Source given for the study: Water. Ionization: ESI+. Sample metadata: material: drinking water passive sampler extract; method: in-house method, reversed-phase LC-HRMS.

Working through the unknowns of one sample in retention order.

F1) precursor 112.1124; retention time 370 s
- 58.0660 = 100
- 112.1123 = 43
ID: Tentative composition C7H14N+. The call may need more than this one scan.
Peaks: 58.0660 = C3H8N+; 112.1123 = C7H14N+ precursor
Chance of each structure for C7H14N [M]+: 0.18 1,1-dimethyl-3,6-dihydro-2H-pyridin-1-ium, C[N+]1(C)CC=CCC1; 0.82 not listed

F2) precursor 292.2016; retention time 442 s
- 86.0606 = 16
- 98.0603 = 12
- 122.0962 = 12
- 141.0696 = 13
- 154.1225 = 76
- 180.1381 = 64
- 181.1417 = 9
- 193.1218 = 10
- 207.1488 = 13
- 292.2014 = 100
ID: By mass alone: 154.1225 C9H16NO+, 141.0696 C11H9+, 122.0962 C8H12N+, 98.0603 C5H8NO+. Formula candidates: C16H26N3O2+ (80% of fragment height). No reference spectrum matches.

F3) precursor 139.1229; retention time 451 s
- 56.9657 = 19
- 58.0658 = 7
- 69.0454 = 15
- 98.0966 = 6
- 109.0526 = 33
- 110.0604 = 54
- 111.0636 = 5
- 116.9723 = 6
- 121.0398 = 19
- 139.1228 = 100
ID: Tentative composition C8H15N2+. The call may need more than this one scan.

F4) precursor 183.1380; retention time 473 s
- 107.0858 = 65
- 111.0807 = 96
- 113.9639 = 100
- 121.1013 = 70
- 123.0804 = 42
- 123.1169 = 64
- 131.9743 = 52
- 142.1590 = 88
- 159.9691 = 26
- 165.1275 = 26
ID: Ion C11H19O2+, likely [M+H]+ of C11H18O2; structure open.
Peaks: 107.0858 = C8H11+; 111.0807 = C7H11O+; 121.1013 = C9H13+; 123.0804 = C8H11O+; 123.1169 = C9H15+; 165.1275 = C11H17O+

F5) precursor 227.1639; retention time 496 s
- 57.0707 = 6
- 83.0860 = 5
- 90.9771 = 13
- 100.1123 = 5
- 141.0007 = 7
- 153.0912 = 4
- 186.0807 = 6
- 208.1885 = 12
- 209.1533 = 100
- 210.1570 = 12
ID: Ion C13H23O3+, likely [M+H]+ of C13H22O3; structure open. A better scan would help confirm this.
Peaks: 57.0707 = C4H9+; 83.0860 = C6H11+; 153.0912 = C9H13O2+; 209.1533 = C13H21O2+

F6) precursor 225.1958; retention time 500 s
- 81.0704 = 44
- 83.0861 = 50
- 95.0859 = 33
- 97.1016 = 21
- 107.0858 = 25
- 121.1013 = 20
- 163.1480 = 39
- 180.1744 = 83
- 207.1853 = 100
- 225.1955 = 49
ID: Ion C13H25N2O+, likely [M+H]+ of C13H24N2O; structure open.
Peaks: 81.0704 = C6H9+; 83.0861 = C6H11+; 95.0859 = C7H11+; 97.1016 = C7H13+; 107.0858 = C8H11+; 121.1013 = C9H13+; 163.1480 = C12H19+; 180.1744 = C12H22N+; 207.1853 = C13H23N2+; 225.1955 = C13H25N2O+ precursor

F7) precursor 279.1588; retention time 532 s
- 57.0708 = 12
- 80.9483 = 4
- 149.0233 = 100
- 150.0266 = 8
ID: Ion C16H23O4+, likely [M+H]+ of C16H22O4; structure open. Class: Benzene and substituted derivatives.
Peaks: 57.0708 = C4H9+; 149.0233 = C8H5O3+
Chance of each structure for C16H22O4 [M+H]+: 0.30 Dibutyl phthalate, CCCCOC(=O)c1ccccc1C(=O)OCCCC; 0.08 Diisobutyl phthalate, CC(C)COC(=O)c1ccccc1C(=O)OCC(C)C; 0.62 not listed

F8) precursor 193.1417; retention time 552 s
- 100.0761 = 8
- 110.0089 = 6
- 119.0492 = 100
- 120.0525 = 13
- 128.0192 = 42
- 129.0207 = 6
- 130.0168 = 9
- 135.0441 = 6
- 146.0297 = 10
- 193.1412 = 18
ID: The ion is C12H18NO+. Class: Benzene and substituted derivatives. The selected precursor is its M+1 isotope peak.
